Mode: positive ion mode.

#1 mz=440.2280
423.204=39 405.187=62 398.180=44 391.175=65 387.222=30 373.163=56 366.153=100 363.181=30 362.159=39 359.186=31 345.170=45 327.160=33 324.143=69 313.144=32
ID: Ion C22H34NO8+, likely [M+NH4]+ of C22H30O8; structure open. Retention time: 8.3 min.
Peaks: 391.175 C21H27O7+ loss of CH7NO | 363.181 C20H27O6+ loss of C2H7NO2 | 359.186 C21H27O5+ loss of CH7NO3 | 345.170 C20H25O5+ loss of C2H9NO3 | 327.160 C20H23O4+ loss of C2H11NO4 | 313.144 C19H21O4+ loss of C3H13NO4

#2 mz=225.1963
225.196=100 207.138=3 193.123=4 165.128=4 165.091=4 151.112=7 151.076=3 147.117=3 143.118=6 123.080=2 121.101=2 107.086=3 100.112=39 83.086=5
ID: [M+H]+ of C13H24N2O, probably Dicyclohexylurea, O=C(NC1CCCCC1)NC1CCCCC1. Class: Organic carbonic acids and derivatives. Retention time: 8.5 min.
Peaks: 225.196 precursor | 165.128 C11H17O+ loss of C2H8N2 | 151.112 C10H15O+ loss of C3H10N2 | 147.117 C11H15+ loss of C2H10N2O | 143.118 C7H15N2O+ loss of C6H10 | 123.080 C8H11O+ loss of C5H14N2 | 121.101 C9H13+ loss of C4H12N2O | 107.086 C8H11+ loss of C5H14N2O | 100.112 C6H14N+ loss of C7H11NO | 83.086 C6H11+ loss of C7H14N2O
Ranked candidates for C13H24N2O [M+H]+: 71% Dicyclohexylurea, O=C(NC1CCCCC1)NC1CCCCC1 | 29% not listed

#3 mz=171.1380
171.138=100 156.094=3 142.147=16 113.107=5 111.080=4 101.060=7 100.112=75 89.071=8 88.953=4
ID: Ion C10H19O2+, likely [M+H]+ of C10H18O2; structure open. Retention time: 8.5 min.

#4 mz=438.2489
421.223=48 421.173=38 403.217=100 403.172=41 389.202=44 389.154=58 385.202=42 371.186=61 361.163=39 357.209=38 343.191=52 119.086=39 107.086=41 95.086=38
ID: Ion C23H36NO7+, likely [M+NH4]+ of C23H32O7; structure open. Retention time: 8.6 min.
Peaks: 421.223 C23H33O7+ loss of NH3 | 385.202 C23H29O5+ loss of 2 H2O + NH3 | 371.186 C22H27O5+ loss of CH9NO2 | 343.191 C21H27O4+ loss of C2H9NO3 | 119.086 C9H11+ | 107.086 C8H11+ | 95.086 C7H11+

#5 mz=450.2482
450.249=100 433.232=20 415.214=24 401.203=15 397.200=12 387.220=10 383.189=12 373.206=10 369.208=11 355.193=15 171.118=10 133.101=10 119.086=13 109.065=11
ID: Ion C24H36NO7+, likely [M+NH4]+ of C24H32O7; structure open. This scan alone may not settle the call. Retention time: 8.3 min.
Peaks: 450.249 precursor | 171.118 C13H15+ | 133.101 C10H13+ | 119.086 C9H11+ | 109.065 C7H9O+

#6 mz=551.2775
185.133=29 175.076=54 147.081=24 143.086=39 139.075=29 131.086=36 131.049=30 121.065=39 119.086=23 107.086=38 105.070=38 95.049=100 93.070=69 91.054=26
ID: Small ions: 143.086 C11H11+, 139.075 C8H11O2+, 131.086 C10H11+, 121.065 C8H9O+, 119.086 C9H11+, 107.086 C8H11+, 105.070 C8H9+, 95.049 C6H7O+, 93.070 C7H9+, 91.054 C7H7+. Ranked ion formulas (unconfirmed): C29H44O8P+ (score 0.34, explains 100%). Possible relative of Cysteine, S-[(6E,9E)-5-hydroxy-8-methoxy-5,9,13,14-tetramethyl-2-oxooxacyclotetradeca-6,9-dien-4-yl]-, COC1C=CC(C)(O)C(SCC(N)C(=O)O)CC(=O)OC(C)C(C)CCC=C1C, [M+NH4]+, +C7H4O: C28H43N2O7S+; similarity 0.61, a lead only. Retention time: 8.7 min.

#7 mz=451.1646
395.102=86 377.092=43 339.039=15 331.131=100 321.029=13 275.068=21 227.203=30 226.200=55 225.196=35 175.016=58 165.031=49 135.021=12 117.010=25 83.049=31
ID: Tentative composition C19H33O8P2+. Retention time: 8.4 min.
Peaks: 395.102 C15H25O8P2+ loss of C4H8 | 377.092 C15H23O7P2+ loss of C4H10O | 339.039 C11H17O8P2+ loss of C8H16 | 321.029 C11H15O7P2+ loss of C8H18O | 175.016 C6H8O4P+ | 165.031 C5H10O4P+ | 135.021 C4H8O3P+ | 83.049 C5H7O+

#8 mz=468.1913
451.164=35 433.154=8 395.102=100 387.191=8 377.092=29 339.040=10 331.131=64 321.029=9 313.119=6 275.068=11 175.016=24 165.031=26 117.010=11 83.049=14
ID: Neutral losses: NH3 to 451.164. Small ions: 83.049 C5H7O+. Retention time: 8.4 min.

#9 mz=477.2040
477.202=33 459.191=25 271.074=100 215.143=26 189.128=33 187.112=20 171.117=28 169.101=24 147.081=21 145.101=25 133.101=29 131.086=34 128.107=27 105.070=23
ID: Small ions: 171.117 C13H15+, 169.101 C13H13+, 145.101 C11H13+, 133.101 C10H13+, 131.086 C10H11+, 128.107 C7H14NO+, 105.070 C8H9+. Retention time: 8.8 min.

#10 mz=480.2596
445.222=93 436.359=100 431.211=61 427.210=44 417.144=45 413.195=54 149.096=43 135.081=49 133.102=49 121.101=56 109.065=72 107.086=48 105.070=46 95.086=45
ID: Ion C25H38NO8+, likely [M+NH4]+ of C25H34O8; structure open. Retention time: 8.7 min.
Peaks: 445.222 C25H33O7+ loss of H2O + NH3 | 149.096 C10H13O+ | 135.081 C9H11O+ | 133.102 C10H13+ | 121.101 C9H13+ | 109.065 C7H9O+ | 107.086 C8H11+ | 105.070 C8H9+ | 95.086 C7H11+

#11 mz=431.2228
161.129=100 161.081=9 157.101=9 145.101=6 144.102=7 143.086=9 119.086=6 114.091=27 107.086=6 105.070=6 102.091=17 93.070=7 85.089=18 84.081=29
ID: Small ions: 161.129 C7H17N2O2+, 161.081 C7H13O4+, 157.101 C12H13+, 145.101 C11H13+, 144.102 C7H14NO2+, 143.086 C11H11+, 119.086 C9H11+, 114.091 C6H12NO+, 107.086 C8H11+, 105.070 C8H9+, 102.091 C5H12NO+, 93.070 C7H9+, 84.081 C5H10N+. Retention time: 8.7 min.

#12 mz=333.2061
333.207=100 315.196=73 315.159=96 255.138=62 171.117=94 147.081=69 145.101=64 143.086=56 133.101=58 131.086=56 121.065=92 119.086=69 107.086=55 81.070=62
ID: Composition C20H29O4+; not identified further. Retention time: 8.4 min.
Peaks: 333.207 precursor | 315.196 C20H27O3+ loss of H2O | 255.138 C17H19O2+ loss of C3H10O2 | 171.117 C13H15+ loss of C7H14O4 | 147.081 C10H11O+ loss of C10H18O3 | 145.101 C11H13+ loss of C9H16O4 | 143.086 C11H11+ loss of C9H18O4 | 133.101 C10H13+ | 131.086 C10H11+ | 121.065 C8H9O+ | 119.086 C9H11+ | 107.086 C8H11+ | 81.070 C6H9+

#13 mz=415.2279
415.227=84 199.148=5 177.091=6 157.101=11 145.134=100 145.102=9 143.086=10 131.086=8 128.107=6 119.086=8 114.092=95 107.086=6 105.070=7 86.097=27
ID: Small ions: 157.101 C12H13+, 145.134 C7H17N2O+, 143.086 C11H11+, 131.086 C10H11+, 128.107 C7H14NO+, 119.086 C9H11+, 114.092 C6H12NO+, 107.086 C8H11+, 105.070 C8H9+, 86.097 C5H12N+. Retention time: 8.7 min.

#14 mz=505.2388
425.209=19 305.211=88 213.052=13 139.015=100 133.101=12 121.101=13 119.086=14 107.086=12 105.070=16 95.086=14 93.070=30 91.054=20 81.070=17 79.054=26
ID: Small ions: 133.101 C10H13+, 121.101 C9H13+, 119.086 C9H11+, 107.086 C8H11+, 105.070 C8H9+, 95.086 C7H11+, 93.070 C7H9+, 91.054 C7H7+, 81.070 C6H9+, 79.054 C6H7+. Retention time: 8.6 min.

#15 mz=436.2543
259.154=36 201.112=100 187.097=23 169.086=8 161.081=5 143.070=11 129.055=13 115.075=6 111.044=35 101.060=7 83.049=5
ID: Likely (AA-BD)2 linear, O=C(O)CCCCC(=O)OCCCCOC(=O)CCCCC(=O)OCCCCO or a close isomer (C20H34O9, [M+NH4]+). Retention time: 8.2 min.
Peaks: 259.154 C13H23O5+ loss of C7H15NO4 | 201.112 C10H17O4+ | 187.097 C9H15O4+ | 169.086 C9H13O3+ | 161.081 C7H13O4+ | 143.070 C7H11O3+ | 129.055 C6H9O3+ | 115.075 C6H11O2+ | 111.044 C6H7O2+ | 101.060 C5H9O2+ | 83.049 C5H7O+

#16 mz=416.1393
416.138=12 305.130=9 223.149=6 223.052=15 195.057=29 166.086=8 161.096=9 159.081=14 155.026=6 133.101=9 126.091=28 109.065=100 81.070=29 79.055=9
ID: Tentative composition C20H28Cl2NO4+. Retention time: 8.7 min.
Peaks: 416.138 precursor | 305.130 C18H22ClO2+ loss of C2H6ClNO2 | 223.149 C17H19+ loss of C3H9Cl2NO4 | 223.052 C12H12ClO2+ loss of C8H16ClNO2 | 195.057 C11H12ClO+ | 166.086 C9H12NO2+ | 161.096 C11H13O+ | 159.081 C11H11O+ | 155.026 C8H8ClO+ | 133.101 C10H13+ | 126.091 C7H12NO+ | 109.065 C7H9O+ | 81.070 C6H9+ | 79.055 C6H7+

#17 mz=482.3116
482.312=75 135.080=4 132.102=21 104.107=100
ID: Tentative composition C26H44NO7+. Retention time: 8.6 min.
Peaks: 482.312 precursor | 135.080 C9H11O+ | 132.102 C6H14NO2+ | 104.107 C5H14NO+

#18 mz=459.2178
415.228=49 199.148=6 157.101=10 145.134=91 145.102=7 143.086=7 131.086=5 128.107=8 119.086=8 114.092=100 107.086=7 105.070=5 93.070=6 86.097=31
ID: Tentative composition C23H37Cl2N2O3+. Retention time: 8.6 min.
Peaks: 415.228 C22H37Cl2N2O+ loss of CO2 | 199.148 C15H19+ | 157.101 C12H13+ | 145.134 C7H17N2O+ | 145.102 C11H13+ | 143.086 C11H11+ | 131.086 C10H11+ | 128.107 C7H14NO+ | 119.086 C9H11+ | 114.092 C6H12NO+ | 107.086 C8H11+ | 105.070 C8H9+ | 93.070 C7H9+ | 86.097 C5H12N+

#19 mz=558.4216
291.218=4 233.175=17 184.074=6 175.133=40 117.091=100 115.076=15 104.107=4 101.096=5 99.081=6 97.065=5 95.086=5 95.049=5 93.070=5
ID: Tentatively PPG (9), CC(O)COC(C)COC(C)COC(C)COC(C)COC(C)COC(C)COC(C)COC(C)CO (C27H56O10, [M+NH4]+). Retention time: 8.3 min.
Peaks: 291.218 C15H31O5+ | 233.175 C12H25O4+ | 175.133 C9H19O3+ | 117.091 C6H13O2+ | 115.076 C6H11O2+ | 101.096 C6H13O+ | 99.081 C6H11O+ | 97.065 C6H9O+ | 95.086 C7H11+ | 95.049 C6H7O+ | 93.070 C7H9+
Ranked candidates for C27H56O10 [M+NH4]+: 64% PPG (9), CC(O)COC(C)COC(C)COC(C)COC(C)COC(C)COC(C)COC(C)COC(C)CO | 36% not listed

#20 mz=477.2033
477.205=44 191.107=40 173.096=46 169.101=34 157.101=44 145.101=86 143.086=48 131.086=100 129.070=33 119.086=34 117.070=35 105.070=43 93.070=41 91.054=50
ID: Small ions: 169.101 C13H13+, 157.101 C12H13+, 145.101 C11H13+, 143.086 C11H11+, 131.086 C10H11+, 129.070 C10H9+, 119.086 C9H11+, 117.070 C9H9+, 105.070 C8H9+, 93.070 C7H9+, 91.054 C7H7+. Retention time: 8.4 min.

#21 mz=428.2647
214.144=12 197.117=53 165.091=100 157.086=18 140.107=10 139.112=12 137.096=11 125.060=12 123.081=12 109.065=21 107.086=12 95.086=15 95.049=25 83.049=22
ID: Ion C22H38NO7+, likely [M+H]+ of C22H37NO7; structure open. Retention time: 8.3 min.
Peaks: 214.144 C11H20NO3+ | 197.117 C11H17O3+ | 165.091 C10H13O2+ | 157.086 C8H13O3+ | 140.107 C8H14NO+ | 139.112 C9H15O+ | 137.096 C9H13O+ | 125.060 C7H9O2+ | 123.081 C8H11O+ | 109.065 C7H9O+ | 107.086 C8H11+ | 95.086 C7H11+ | 95.049 C6H7O+ | 83.049 C5H7O+

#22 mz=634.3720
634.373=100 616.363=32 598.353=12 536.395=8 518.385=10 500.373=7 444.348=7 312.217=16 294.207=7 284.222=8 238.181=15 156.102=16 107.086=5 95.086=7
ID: Neutral losses: H2O to 616.363, H3PO4 to 536.395. Small ions: 156.102 C8H14NO2+, 107.086 C8H11+, 95.086 C7H11+. Ranked ion formulas (unconfirmed): C33H57KNO8+ (score 0.43, explains 92%). Retention time: 8.3 min.

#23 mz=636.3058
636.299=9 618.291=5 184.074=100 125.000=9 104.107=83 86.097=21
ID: Small ions: 104.107 C5H14NO+, 86.097 C5H12N+. Retention time: 8.2 min.

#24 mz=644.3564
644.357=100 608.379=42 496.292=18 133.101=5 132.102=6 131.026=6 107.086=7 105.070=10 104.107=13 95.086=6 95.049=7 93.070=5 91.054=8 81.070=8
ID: Neutral losses: HCl to 608.379. Small ions: 133.101 C10H13+, 132.102 C6H14NO2+, 107.086 C8H11+, 105.070 C8H9+, 104.107 C5H14NO+, 95.086 C7H11+, 95.049 C6H7O+, 93.070 C7H9+, 91.054 C7H7+, 81.070 C6H9+. Retention time: 8.7 min.

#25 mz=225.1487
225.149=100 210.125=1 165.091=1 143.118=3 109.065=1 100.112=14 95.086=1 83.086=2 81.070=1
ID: Composition C13H21O3+; not identified further. This scan alone may not settle the call. Retention time: 8.4 min.

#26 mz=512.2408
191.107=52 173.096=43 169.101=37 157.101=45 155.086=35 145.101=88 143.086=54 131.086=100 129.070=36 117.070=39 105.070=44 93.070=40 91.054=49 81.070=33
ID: Ranked ion formulas (unconfirmed): C25H39NO8P+ (score 0.71, explains 100%). If right, neutral C25H38NO8P, [M+H]+. Assuming C25H39NO8P+: main product ions: 191.107 C12H15O2+, 173.096 C12H13O+, 169.101 C13H13+, 157.101 C12H13+, 155.086 C12H11+, 145.101 C11H13+, 143.086 C11H11+, 131.086 C10H11+, 129.070 C10H9+, 117.070 C9H9+, 105.070 C8H9+, 93.070 C7H9+, 91.054 C7H7+, 81.070 C6H9+. Retention time: 8.4 min.

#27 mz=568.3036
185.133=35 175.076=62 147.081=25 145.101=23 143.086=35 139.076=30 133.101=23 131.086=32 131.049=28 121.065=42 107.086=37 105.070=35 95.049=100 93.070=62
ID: Ranked ion formulas (unconfirmed): C29H47NO8P+ (score 0.52, explains 100%). Assuming C29H47NO8P+: fragment formulas: 185.133 C14H17+, 175.076 C11H11O2+, 147.081 C10H11O+, 145.101 C11H13+, 143.086 C11H11+, 139.076 C8H11O2+, 133.101 C10H13+, 131.086 C10H11+, 131.049 C9H7O+, 121.065 C8H9O+, 107.086 C8H11+, 105.070 C8H9+, 95.049 C6H7O+, 93.070 C7H9+. Retention time: 8.7 min.

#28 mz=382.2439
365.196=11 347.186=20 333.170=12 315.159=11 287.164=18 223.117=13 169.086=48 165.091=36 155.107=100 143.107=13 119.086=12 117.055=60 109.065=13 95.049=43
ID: Ion C17H36NO8+, likely [M+NH4]+ of C17H32O8; structure open. Retention time: 8.6 min.
Peaks: 223.117 C9H19O6+ loss of C8H17NO2 | 169.086 C9H13O3+ | 165.091 C10H13O2+ | 155.107 C9H15O2+ | 143.107 C8H15O2+ | 119.086 C9H11+ | 117.055 C5H9O3+ | 109.065 C7H9O+ | 95.049 C6H7O+

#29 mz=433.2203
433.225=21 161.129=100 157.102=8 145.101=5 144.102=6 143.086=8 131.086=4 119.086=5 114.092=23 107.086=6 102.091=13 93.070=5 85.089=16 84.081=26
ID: Small ions: 161.129 C7H17N2O2+, 157.102 C12H13+, 144.102 C7H14NO2+, 143.086 C11H11+, 119.086 C9H11+, 114.092 C6H12NO+, 107.086 C8H11+, 102.091 C5H12NO+, 84.081 C5H10N+. Retention time: 8.7 min.

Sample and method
Source given for the study: Ocean Environmental Samples
Instrument: Q Exactive
Method: Q Exactive
Study: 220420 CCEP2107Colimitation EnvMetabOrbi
